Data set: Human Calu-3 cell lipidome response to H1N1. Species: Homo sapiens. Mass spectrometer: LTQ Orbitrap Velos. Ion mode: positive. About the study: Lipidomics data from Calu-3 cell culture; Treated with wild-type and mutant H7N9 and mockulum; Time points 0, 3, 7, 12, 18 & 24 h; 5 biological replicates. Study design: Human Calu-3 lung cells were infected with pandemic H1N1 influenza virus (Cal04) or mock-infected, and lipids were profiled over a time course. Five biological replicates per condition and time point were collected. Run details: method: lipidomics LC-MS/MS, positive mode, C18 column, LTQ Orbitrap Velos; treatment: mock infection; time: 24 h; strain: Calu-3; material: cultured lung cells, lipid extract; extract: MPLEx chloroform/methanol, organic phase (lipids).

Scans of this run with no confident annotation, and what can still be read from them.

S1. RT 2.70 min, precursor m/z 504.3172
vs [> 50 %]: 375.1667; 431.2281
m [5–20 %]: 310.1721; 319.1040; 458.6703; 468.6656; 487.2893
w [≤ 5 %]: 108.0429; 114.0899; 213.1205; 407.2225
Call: Mass differences fit NH3 to 487.2893.

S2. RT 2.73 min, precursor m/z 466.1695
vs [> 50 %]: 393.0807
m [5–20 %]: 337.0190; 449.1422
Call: Mass differences fit NH3 to 449.1422. Candidate ion formulas, none certain: C22H28NO10+ (88% of fragment height). If right, neutral C22H24O10, [M+NH4]+. If C22H28NO10+: main product ions: 449.1422 C22H25O10+, 393.0807 C18H17O10+, 337.0190 C14H9O10+.

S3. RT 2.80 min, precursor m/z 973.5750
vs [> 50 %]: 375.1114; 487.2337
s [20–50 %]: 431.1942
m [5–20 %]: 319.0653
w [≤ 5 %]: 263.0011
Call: Ion formula probably C54H82N2NaO12+. This scan alone may not settle the call. (p = 0.69).
Peak assignments: 263.0011: C6H8NaO10+

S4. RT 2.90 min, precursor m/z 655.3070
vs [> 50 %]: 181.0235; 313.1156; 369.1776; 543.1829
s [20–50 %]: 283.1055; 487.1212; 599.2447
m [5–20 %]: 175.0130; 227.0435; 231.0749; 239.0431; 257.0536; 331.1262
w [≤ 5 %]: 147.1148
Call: Mass differences fit C4H8 to 599.2447. Candidate ion formulas, none certain: C31H47N2O13+ (96% of fragment height).

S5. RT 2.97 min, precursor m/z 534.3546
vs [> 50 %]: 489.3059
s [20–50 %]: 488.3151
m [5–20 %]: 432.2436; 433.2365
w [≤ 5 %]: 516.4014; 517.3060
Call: Ion formula probably C30H44N7O2+.

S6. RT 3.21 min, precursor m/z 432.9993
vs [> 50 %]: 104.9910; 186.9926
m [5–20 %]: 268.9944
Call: Probably not a sample metabolite as such: salt cluster ion, C10H15O10Na6+. (p = 0.87)

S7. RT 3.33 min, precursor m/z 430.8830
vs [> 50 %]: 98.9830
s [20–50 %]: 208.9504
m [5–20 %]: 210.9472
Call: Likely inorganic or metal-containing ion. (p = 0.80)

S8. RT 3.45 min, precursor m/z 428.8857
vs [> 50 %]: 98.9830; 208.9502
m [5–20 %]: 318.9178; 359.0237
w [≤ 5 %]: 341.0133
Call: Likely inorganic or metal-containing ion. (p = 0.80)

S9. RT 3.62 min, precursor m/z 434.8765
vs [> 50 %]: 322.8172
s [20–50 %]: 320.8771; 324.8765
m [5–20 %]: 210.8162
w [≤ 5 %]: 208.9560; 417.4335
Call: Likely inorganic or metal-containing ion. (p = 0.80)

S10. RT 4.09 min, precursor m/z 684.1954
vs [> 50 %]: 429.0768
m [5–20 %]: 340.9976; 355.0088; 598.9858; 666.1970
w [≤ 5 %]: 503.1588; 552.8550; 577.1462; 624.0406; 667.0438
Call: Likely siloxane background ion. This scan alone may not settle the call. (p = 0.93)

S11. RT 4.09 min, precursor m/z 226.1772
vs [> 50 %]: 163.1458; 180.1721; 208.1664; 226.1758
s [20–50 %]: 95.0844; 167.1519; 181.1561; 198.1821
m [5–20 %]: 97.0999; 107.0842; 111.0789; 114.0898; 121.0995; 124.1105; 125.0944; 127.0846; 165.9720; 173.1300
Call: Mass differences fit H2O to 208.1664, CO to 198.1821, CH3NO to 181.1561, CH2O2 to 180.1721.

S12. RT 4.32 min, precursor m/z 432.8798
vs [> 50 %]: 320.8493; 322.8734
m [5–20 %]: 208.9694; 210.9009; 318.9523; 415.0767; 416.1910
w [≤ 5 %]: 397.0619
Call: Likely inorganic or metal-containing ion. (p = 0.80)

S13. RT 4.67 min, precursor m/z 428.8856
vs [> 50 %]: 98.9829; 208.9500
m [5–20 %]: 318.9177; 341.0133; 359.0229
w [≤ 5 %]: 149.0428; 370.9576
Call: Likely inorganic or metal-containing ion. (p = 0.80)

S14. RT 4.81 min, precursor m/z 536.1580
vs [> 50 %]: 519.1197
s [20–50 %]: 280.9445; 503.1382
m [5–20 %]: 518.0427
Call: Likely siloxane background ion. This scan alone may not settle the call. (p = 0.93)

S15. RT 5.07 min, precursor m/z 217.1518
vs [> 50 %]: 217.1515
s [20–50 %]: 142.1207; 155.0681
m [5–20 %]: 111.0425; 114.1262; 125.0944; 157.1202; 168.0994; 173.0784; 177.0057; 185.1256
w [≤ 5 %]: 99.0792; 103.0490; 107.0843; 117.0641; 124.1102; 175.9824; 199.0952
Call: Mass differences fit CH4O to 185.1256, C2H5NO2 to 142.1207.

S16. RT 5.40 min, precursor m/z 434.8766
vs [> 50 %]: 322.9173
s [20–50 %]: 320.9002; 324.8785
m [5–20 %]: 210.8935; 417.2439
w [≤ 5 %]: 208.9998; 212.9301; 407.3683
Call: Likely inorganic or metal-containing ion. This scan alone may not settle the call. (p = 0.74)

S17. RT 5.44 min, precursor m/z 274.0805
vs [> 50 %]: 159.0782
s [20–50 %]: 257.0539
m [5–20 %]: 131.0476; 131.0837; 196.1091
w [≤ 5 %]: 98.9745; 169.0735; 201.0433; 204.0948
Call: Mass differences fit NH3 to 257.0539. Candidate ion formulas, none certain: C11H13N3NaO4+ (67% of fragment height).

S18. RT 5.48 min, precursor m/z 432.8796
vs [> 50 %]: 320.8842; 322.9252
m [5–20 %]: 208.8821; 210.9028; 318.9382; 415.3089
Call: Likely inorganic or metal-containing ion. (p = 0.80)

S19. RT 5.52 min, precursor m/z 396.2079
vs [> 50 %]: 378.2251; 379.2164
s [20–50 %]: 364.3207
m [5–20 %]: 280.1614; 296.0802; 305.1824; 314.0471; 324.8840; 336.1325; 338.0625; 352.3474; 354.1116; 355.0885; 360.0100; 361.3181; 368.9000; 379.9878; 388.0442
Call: Ion formula probably C23H27FN3O2+. This scan alone may not settle the call. Some main peaks are unassigned, so the spectrum may be mixed.

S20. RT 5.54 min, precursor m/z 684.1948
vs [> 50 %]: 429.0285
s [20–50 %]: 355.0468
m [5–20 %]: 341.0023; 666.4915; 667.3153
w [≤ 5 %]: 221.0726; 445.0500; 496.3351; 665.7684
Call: Likely siloxane background ion. This scan alone may not settle the call. (p = 0.93)

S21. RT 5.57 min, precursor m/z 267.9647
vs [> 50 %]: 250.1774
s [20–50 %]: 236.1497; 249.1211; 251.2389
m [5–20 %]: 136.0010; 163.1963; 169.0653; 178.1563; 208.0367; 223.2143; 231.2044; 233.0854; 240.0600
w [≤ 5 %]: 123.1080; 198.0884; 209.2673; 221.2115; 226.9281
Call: Likely inorganic or metal-containing ion. This scan alone may not settle the call. (p = 0.78)

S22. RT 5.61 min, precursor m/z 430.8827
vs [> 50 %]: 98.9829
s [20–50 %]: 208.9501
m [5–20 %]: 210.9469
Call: Likely inorganic or metal-containing ion. (p = 0.80)

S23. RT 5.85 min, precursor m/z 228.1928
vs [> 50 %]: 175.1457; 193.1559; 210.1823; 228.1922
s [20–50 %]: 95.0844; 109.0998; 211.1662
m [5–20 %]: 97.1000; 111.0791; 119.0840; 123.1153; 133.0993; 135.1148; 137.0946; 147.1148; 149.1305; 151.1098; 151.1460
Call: Mass differences fit NH3 to 211.1662, H2O to 210.1823, H2O + NH3 to 193.1559.

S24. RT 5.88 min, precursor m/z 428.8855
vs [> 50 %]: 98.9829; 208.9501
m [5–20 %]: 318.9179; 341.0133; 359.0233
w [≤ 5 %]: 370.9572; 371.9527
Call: Likely inorganic or metal-containing ion. (p = 0.80)

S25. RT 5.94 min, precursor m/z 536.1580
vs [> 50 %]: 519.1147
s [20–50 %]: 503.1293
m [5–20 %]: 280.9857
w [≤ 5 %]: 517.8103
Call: Likely siloxane background ion. This scan alone may not settle the call. (p = 0.93)
